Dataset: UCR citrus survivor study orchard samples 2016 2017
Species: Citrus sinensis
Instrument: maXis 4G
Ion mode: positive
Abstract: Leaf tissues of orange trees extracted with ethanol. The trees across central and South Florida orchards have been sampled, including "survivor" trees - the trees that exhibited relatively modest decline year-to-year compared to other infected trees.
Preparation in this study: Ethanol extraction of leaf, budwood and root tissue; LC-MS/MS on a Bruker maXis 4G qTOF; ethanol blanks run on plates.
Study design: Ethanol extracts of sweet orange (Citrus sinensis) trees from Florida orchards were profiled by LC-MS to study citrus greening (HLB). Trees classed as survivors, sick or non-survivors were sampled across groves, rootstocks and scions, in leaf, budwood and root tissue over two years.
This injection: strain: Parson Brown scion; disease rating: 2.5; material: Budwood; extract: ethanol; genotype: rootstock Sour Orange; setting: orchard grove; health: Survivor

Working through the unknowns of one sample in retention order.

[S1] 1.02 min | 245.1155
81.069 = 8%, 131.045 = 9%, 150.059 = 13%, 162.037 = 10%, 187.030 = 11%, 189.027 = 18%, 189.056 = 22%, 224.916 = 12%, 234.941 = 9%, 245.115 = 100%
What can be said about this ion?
Composition C15H17O3+; not identified further. A better scan would help confirm this.

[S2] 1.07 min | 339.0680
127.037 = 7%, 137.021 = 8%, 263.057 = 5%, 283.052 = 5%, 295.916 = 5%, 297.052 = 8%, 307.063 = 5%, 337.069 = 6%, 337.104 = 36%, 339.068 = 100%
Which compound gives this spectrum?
Best ion formula, uncertain: C13H16NaO9+. Another ion of the same compound would help confirm this.

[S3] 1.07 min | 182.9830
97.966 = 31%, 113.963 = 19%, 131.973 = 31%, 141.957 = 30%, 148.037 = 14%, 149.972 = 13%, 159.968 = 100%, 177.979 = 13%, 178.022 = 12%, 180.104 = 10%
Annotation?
Likely inorganic or metal-containing ion. (p = 0.80)

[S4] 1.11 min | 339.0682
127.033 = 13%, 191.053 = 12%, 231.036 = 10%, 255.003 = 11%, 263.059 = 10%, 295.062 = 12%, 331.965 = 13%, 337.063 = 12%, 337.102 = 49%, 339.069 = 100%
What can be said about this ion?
Best ion formula, uncertain: C15H15O9+. A better scan would help confirm this.

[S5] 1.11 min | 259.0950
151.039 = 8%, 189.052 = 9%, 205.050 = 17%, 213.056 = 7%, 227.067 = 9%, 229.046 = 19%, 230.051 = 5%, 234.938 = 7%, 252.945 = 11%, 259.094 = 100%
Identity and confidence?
Best ion formula, uncertain: C15H15O4+.

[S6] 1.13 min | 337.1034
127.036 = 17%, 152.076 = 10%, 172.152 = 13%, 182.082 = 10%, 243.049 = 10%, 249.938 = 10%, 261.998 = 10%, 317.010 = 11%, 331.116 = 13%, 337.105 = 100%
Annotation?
Best ion formula, uncertain: C18H18NaO5+. A better scan would help confirm this.

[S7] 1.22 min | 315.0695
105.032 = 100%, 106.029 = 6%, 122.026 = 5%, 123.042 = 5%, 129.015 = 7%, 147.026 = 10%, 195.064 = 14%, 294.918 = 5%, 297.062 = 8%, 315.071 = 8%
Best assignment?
[M+H]+ of C13H14O9; best candidate, uncertain: 2-benzoyloxy-3,4,5-trihydroxyhexanedioic acid, O=C(OC(C(=O)O)C(O)C(O)C(O)C(=O)O)c1ccccc1. (p = 0.53).
Ranked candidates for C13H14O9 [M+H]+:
  53% 2-benzoyloxy-3,4,5-trihydroxyhexanedioic acid, O=C(OC(C(=O)O)C(O)C(O)C(O)C(=O)O)c1ccccc1
  47% other
Peak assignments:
  315.071: C13H15O9+ (precursor)
  195.064: C10H11O4+
  123.042: C7H7O2+
  105.032: C7H5O+

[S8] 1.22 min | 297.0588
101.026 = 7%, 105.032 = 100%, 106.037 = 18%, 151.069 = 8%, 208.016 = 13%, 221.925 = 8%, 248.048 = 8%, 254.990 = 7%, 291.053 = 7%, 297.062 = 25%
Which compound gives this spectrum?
Best ion formula, uncertain: C13H13O8+. A better scan would help confirm this. (p = 0.80).
Peak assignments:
  105.032: C7H5O+

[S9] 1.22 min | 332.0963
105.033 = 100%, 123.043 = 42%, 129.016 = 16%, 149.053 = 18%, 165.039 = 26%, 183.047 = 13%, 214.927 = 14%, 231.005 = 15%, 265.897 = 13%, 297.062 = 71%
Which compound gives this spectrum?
Composition C13H18NO9+; not identified further. A better scan would help confirm this.

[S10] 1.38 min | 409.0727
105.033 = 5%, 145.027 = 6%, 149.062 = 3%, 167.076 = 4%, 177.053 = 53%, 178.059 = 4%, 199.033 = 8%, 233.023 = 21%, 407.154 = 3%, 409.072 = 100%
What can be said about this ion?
Ion C16H18NaO11+, likely [M+Na]+ of C16H18O11; structure open. (p = 0.75).
Peak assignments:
  409.072: C16H18NaO11+ (precursor)
  199.033: C10H8NaO3+
  177.053: C10H9O3+
  145.027: C9H5O2+
  105.033: C7H5O+

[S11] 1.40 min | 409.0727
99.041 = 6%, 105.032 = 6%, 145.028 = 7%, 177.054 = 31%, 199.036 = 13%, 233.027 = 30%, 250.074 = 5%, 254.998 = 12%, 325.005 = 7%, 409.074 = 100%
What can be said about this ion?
Likely O-Feruloylgalactaric acid, COc1cc(C=CC(=O)OC(C(=O)O)C(O)C(O)C(O)C(=O)O)ccc1O (C16H18O11, [M+Na]+). A better scan would help confirm this. (p = 0.80).
Ranked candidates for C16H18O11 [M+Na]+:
  80% O-Feruloylgalactaric acid, COc1cc(C=CC(=O)OC(C(=O)O)C(O)C(O)C(O)C(=O)O)ccc1O
  20% other
Peak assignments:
  409.074: C16H18NaO11+ (precursor)
  254.998: C6H7O11+
  199.036: C10H8NaO3+
  177.054: C10H9O3+ feruloyl acylium
  145.028: C9H5O2+
  105.032: C7H5O+
  99.041: C3H8NaO2+

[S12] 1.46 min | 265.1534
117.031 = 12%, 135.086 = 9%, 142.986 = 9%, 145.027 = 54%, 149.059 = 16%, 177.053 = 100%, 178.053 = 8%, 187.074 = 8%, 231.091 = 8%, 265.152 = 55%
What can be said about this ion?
Tentatively Feruloylputrescine, COc1cc(C=CC(=O)NCCCCN)ccc1O or a related isomer (C14H20N2O3, [M+H]+). Likely class: Cinnamic acids and derivatives. (p = 0.61).
Ranked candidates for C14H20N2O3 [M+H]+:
  43% Feruloylputrescine, COc1cc(C=CC(=O)NCCCCN)ccc1O
  20% COc1ccc(C=CC(=O)NCCCCN)cc1O
  37% other
Peak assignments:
  265.152: C14H21N2O3+ (precursor)
  187.074: C12H11O2+ (C2H10N2O lost)
  177.053: C10H9O3+ (C4H12N2 lost)
  149.059: C9H9O2+
  145.027: C9H5O2+

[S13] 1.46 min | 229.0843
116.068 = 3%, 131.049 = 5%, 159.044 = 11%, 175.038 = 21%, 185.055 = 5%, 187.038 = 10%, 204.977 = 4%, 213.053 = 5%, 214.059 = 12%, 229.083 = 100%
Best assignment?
Best ion formula, uncertain: C14H13O3+. (p = 0.86).
Ranked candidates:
  7% Seselin, CC1(C)C=Cc2c(ccc3ccc(=O)oc23)O1 as [M+H]+
  4% Marmesin, CC(C)(O)C1Cc2cc3ccc(=O)oc3cc2O1 as [M+H-H2O]+
  89% other
Peak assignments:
  229.083: C14H13O3+ (precursor)
  213.053: C13H9O3+ (CH4 lost)
  187.038: C11H7O3+ (C3H6 lost)
  175.038: C10H7O3+ (C4H6 lost)
  159.044: C10H7O2+ (C4H6O lost)
  131.049: C9H7O+ (C5H6O2 lost)

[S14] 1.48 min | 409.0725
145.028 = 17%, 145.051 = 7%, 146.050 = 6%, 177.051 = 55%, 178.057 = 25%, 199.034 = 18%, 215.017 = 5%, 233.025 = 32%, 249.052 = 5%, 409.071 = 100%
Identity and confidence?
Likely O-Feruloylgalactaric acid, COc1cc(C=CC(=O)OC(C(=O)O)C(O)C(O)C(O)C(=O)O)ccc1O (C16H18O11, [M+Na]+). (p = 0.79).
Ranked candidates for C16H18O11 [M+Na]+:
  79% O-Feruloylgalactaric acid, COc1cc(C=CC(=O)OC(C(=O)O)C(O)C(O)C(O)C(=O)O)ccc1O
  21% other
Peak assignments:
  409.071: C16H18NaO11+ (precursor)
  233.025: C6H10NaO8+
  215.017: C8H7O7+
  199.034: C10H8NaO3+
  177.051: C8H10NaO3+
  145.028: C9H5O2+

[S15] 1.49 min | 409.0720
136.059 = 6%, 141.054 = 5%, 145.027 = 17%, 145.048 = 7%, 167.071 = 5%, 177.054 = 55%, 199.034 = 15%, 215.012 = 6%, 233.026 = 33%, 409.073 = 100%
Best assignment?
Likely O-Feruloylgalactaric acid, COc1cc(C=CC(=O)OC(C(=O)O)C(O)C(O)C(O)C(=O)O)ccc1O (C16H18O11, [M+Na]+). (p = 0.80).
Ranked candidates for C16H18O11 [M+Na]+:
  80% O-Feruloylgalactaric acid, COc1cc(C=CC(=O)OC(C(=O)O)C(O)C(O)C(O)C(=O)O)ccc1O
  20% other
Peak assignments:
  409.073: C16H18NaO11+ (precursor)
  199.034: C10H8NaO3+
  177.054: C10H9O3+ feruloyl acylium
  145.048: C6H9O4+
  145.027: C9H5O2+
  141.054: C7H9O3+
